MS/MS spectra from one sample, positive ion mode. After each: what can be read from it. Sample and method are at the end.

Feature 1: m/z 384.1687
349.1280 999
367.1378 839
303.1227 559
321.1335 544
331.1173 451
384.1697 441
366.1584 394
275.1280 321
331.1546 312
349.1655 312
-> Likely metal adduct ion. Estimated probability 0.78. Retention 197 s.

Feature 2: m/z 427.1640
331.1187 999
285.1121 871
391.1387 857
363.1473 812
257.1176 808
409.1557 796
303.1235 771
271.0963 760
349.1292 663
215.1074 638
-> Probably not a sample metabolite as such: calcium adduct ion, CaC16H34NO7Cl+. Estimated probability 0.66. Retention 199 s.

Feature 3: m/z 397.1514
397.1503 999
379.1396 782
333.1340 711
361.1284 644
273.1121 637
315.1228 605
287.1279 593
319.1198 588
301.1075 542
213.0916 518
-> Probably not a sample metabolite as such: calcium adduct ion, CaC15H32NO6Cl+. Estimated probability 0.68. Retention 199 s.

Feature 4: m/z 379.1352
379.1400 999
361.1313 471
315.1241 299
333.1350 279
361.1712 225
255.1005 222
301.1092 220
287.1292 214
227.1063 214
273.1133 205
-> No formula scored well. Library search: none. Retention 199 s.

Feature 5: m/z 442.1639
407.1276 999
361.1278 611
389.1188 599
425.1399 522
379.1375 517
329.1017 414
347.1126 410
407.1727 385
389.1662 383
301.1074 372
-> Losses from the precursor: H2O + NH3 to 407.1276. No formula scored well. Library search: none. Retention 200 s.

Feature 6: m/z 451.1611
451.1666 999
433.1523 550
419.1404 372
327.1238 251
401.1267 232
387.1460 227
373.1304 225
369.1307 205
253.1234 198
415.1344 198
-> Losses from the precursor: H2O to 433.1523, CH2O2 + H2O to 387.1460. No formula scored well. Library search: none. Retention 201 s.

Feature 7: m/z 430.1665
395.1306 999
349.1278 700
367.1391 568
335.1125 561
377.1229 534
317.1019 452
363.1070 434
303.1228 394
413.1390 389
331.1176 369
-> Likely metal adduct ion. Estimated probability 0.60. Retention 201 s.

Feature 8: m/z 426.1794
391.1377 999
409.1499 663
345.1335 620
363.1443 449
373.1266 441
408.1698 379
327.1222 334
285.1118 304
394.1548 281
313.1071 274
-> Losses from the precursor: H2O to 408.1698, CH4O to 394.1548. No formula scored well. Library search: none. Retention 202 s.

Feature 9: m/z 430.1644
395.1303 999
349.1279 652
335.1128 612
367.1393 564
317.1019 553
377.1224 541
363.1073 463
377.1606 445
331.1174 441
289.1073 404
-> Likely metal adduct ion. Estimated probability 0.60. Retention 202 s.

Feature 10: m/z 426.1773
391.1379 999 C20H23O8+ (loss of H2O + NH3)
409.1497 605 C20H25O9+ (loss of NH3)
345.1334 597 C19H21O6+ (loss of CH7NO3)
363.1448 491 C19H23O7+ (loss of CH5NO2)
373.1258 484
327.1224 369 C19H19O5+ (loss of CH9NO4)
408.1697 335
285.1116 332 C17H17O4+
331.1190 327 C18H19O6+ (loss of C2H9NO3)
394.1532 318
-> Best ion formula, uncertain: C20H28NO9+. Another ion of the same compound would help confirm this. Estimated probability 0.67. Retention 202 s.

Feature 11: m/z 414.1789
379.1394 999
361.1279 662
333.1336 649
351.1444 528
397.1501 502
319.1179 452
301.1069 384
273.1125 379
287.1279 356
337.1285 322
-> Likely metal adduct ion. Estimated probability 0.74. Retention 202 s.

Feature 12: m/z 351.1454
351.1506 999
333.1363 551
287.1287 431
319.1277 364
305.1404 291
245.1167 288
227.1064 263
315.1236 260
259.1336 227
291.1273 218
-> Losses from the precursor: 2 H2O to 315.1236, CH2O2 to 305.1404, CH2O2 + H2O to 287.1287. No formula scored well. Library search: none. Retention 203 s.

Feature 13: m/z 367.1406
367.1399 999 precursor
349.1307 566
303.1232 533 C17H19O5+ (loss of CH2O2 + H2O)
215.1068 421 C14H15O2+
257.1172 385 C16H17O3+
243.1018 373 C15H15O3+
321.1355 344
285.1125 329 C17H17O4+ (loss of CH6O4)
275.1285 325 C16H19O4+ (loss of C2H4O4)
289.1085 314
-> C18H23O8+; most likely C18H22O8 as [M+H]+. No structure assigned. Estimated probability 0.96. Retention 204 s.

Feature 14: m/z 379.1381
379.1401 999 precursor
361.1306 446
315.1233 305 C18H19O5+ (loss of CH2O2 + H2O)
361.1725 290
333.1351 270
287.1287 259 C17H19O4+ (loss of C2H4O4)
227.1066 231 C15H15O2+
301.1089 227
273.1131 225 C16H17O4+
315.1598 221
-> The ion is C19H23O8+. Estimated probability 0.98. Retention 204 s.

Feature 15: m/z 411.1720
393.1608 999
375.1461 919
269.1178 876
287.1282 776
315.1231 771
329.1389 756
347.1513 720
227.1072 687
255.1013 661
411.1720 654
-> Probably not a sample metabolite as such: calcium adduct ion, CaC16H35O7S+. Estimated probability 0.60. Retention 205 s.

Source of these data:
Source given for the study: environmental samples
Acquired on: Q Exactive
Study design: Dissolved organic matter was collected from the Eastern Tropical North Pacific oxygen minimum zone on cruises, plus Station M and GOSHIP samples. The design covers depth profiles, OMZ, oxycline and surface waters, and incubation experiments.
Extract: solid phase extraction (PPL), methanol
Material: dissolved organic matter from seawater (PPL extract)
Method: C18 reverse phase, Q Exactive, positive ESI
Dataset: Lab ETNP 2017 and 2018
